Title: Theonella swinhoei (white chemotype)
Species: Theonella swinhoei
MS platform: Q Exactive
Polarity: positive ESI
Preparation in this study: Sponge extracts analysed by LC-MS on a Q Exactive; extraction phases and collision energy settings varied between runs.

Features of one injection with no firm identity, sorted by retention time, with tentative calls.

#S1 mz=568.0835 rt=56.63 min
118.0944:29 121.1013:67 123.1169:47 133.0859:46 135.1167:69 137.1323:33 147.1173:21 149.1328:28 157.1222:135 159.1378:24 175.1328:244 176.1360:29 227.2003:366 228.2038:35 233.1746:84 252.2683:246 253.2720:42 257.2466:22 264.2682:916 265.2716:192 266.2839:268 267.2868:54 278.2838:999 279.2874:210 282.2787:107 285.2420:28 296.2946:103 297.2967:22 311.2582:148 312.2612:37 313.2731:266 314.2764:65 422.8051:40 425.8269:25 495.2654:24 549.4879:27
Small ions: 135.1167 C10H15+, 121.1013 C9H13+.

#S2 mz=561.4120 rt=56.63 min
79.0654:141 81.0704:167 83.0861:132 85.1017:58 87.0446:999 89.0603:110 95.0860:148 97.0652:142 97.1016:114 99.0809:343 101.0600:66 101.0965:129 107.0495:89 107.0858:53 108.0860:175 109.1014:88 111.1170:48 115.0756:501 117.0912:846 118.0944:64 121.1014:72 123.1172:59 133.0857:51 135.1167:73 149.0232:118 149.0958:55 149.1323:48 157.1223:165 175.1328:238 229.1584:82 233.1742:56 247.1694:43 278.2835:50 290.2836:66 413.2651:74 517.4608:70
Small ions: 123.1172 C9H15+, 121.1014 C9H13+, 115.0756 C6H11O2+, 109.1014 C8H13+, 107.0858 C8H11+, 107.0495 C7H7O+, 101.0965 C6H13O+, 101.0600 C5H9O2+, 99.0809 C6H11O+, 97.1016 C7H13+, 97.0652 C6H9O+, 95.0860 C7H11+, 89.0603 C4H9O2+, 87.0446 C4H7O2+, 85.1017 C6H13+, 83.0861 C6H11+, 81.0704 C6H9+.

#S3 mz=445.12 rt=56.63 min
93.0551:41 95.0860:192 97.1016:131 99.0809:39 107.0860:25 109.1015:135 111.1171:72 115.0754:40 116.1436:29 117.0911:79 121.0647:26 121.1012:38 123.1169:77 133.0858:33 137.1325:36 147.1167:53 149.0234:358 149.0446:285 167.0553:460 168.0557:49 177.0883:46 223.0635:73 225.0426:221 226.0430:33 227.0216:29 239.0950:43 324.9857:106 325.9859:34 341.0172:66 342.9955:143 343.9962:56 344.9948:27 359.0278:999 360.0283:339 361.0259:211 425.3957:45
Reads as siloxane background ion.

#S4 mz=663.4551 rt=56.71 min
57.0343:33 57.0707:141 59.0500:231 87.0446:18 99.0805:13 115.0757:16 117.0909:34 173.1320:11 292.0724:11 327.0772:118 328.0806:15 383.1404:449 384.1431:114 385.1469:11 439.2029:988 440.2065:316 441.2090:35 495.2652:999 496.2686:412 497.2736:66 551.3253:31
Small ions: 59.0500 C3H7O+, 57.0707 C4H9+.

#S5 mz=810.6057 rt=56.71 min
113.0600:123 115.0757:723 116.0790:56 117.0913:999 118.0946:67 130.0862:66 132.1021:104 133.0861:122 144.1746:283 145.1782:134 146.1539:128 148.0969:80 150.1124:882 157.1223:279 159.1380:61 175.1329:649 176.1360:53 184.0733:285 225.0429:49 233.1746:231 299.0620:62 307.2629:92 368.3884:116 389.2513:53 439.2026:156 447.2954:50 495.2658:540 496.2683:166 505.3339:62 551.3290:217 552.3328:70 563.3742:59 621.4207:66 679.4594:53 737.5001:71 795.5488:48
Small ions: 148.0969 C6H14NO3+, 146.1539 C8H20NO+, 144.1746 C9H22N+, 117.0913 C6H13O2+, 115.0757 C6H11O2+, 113.0600 C6H9O2+.

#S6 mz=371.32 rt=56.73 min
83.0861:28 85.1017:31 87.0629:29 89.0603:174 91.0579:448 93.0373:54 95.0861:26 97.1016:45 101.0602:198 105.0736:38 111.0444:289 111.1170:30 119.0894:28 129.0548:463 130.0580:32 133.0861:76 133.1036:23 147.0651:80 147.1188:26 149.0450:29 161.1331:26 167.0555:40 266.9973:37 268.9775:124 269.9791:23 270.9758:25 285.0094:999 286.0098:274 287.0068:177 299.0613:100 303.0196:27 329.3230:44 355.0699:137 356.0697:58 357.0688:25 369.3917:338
Reads as siloxane background ion.

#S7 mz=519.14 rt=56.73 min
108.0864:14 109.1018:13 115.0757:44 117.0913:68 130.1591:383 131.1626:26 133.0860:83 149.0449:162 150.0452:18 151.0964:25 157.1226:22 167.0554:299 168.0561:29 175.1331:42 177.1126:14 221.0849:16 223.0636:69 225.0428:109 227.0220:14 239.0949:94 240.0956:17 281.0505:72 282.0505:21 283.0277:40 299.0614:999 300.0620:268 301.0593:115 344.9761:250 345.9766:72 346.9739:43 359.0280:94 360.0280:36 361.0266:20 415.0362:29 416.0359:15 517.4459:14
Small ions: 130.1591 C8H20N+, 117.0913 C6H13O2+.

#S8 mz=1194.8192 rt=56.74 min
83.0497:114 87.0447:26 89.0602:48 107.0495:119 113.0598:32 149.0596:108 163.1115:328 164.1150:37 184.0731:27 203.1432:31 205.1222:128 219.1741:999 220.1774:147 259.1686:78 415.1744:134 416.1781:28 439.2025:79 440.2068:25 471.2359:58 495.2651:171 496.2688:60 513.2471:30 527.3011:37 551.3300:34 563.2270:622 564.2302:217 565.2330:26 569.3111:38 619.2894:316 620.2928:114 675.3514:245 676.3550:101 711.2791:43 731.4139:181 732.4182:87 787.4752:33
Small ions: 107.0495 C7H7O+, 83.0497 C5H7O+.

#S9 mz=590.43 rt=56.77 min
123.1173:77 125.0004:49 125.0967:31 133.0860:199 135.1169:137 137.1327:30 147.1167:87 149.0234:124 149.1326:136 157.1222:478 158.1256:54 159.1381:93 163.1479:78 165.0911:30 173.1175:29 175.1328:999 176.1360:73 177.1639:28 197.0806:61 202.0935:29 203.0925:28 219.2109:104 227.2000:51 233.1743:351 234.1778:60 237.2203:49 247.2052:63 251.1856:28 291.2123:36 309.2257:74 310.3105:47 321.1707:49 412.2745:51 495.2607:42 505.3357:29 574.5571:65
Small ions: 149.1326 C11H17+, 135.1169 C10H15+, 123.1173 C9H15+.

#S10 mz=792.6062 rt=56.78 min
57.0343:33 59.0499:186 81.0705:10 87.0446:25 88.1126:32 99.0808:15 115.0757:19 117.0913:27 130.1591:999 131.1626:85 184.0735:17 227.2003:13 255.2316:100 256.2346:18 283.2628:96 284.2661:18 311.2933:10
Small ions: 130.1591 C8H20N+, 59.0499 C3H7O+.

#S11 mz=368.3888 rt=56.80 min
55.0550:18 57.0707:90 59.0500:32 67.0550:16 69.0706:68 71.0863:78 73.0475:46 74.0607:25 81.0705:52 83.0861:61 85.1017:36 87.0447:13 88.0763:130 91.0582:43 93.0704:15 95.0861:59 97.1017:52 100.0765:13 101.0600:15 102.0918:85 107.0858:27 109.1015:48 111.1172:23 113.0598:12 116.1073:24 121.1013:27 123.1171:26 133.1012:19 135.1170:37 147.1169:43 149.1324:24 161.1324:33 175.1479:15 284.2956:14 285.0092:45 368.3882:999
Small ions: 147.1169 C11H15+, 135.1170 C10H15+, 123.1171 C9H15+, 121.1013 C9H13+, 116.1073 C6H14NO+, 111.1172 C8H15+, 109.1015 C8H13+, 107.0858 C8H11+, 102.0918 C5H12NO+, 101.0600 C5H9O2+, 100.0765 C5H10NO+, 97.1017 C7H13+, 95.0861 C7H11+, 93.0704 C7H9+, 88.0763 C4H10NO+, 87.0447 C4H7O2+, 85.1017 C6H13+, 83.0861 C6H11+, 81.0705 C6H9+, 74.0607 C3H8NO+, 71.0863 C5H11+, 69.0706 C5H9+, 67.0550 C5H7+, 59.0500 C3H7O+, 57.0707 C4H9+, 55.0550 C4H7+.

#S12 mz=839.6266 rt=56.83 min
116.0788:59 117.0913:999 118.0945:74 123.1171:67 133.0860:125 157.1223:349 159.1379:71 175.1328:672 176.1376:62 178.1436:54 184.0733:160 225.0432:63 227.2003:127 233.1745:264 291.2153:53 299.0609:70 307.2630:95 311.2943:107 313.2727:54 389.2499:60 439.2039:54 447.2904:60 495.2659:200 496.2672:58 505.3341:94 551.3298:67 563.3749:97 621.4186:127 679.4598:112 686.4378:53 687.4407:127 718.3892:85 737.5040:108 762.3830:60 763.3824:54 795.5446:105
Small ions: 123.1171 C9H15+, 117.0913 C6H13O2+.

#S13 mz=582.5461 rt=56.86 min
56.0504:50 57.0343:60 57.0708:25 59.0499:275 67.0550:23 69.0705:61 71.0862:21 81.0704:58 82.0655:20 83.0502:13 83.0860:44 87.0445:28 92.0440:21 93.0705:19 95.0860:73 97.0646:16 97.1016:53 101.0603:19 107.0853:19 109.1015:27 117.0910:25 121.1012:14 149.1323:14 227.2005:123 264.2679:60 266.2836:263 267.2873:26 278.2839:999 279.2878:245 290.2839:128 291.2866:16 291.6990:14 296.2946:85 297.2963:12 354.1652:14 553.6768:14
Small ions: 97.1016 C7H13+, 95.0860 C7H11+, 81.0704 C6H9+, 69.0705 C5H9+, 59.0499 C3H7O+, 57.0343 C3H5O+.

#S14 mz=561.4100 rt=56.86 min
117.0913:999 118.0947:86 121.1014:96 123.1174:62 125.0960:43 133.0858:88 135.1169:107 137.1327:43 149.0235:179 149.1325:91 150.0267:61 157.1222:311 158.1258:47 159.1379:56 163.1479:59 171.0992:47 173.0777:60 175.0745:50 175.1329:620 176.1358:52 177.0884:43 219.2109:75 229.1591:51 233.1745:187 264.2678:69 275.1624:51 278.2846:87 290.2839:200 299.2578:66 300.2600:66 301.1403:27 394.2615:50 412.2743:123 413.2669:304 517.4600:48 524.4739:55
Small ions: 149.1325 C11H17+, 135.1169 C10H15+, 123.1174 C9H15+, 121.1014 C9H13+, 117.0913 C6H13O2+.

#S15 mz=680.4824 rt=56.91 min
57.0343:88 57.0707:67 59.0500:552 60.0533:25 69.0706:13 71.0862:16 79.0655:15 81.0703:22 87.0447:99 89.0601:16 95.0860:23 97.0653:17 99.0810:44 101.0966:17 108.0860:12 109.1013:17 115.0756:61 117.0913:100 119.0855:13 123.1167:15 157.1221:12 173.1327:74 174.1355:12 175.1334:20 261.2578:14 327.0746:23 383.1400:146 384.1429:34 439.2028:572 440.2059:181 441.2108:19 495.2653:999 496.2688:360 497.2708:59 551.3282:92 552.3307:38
Small ions: 173.1327 C13H17+, 117.0913 C6H13O2+, 115.0756 C6H11O2+, 87.0447 C4H7O2+, 59.0500 C3H7O+, 57.0707 C4H9+, 57.0343 C3H5O+.

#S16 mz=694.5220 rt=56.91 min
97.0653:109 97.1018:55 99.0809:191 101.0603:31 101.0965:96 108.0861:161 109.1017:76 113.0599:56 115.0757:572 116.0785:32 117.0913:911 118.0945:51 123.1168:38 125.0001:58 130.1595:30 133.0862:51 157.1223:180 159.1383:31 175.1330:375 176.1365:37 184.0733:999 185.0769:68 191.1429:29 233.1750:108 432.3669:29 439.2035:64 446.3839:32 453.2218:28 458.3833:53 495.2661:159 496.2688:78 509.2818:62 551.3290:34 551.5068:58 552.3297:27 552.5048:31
Small ions: 117.0913 C6H13O2+, 115.0757 C6H11O2+, 109.1017 C8H13+, 101.0965 C6H13O+, 99.0809 C6H11O+, 97.1018 C7H13+, 97.0653 C6H9O+.
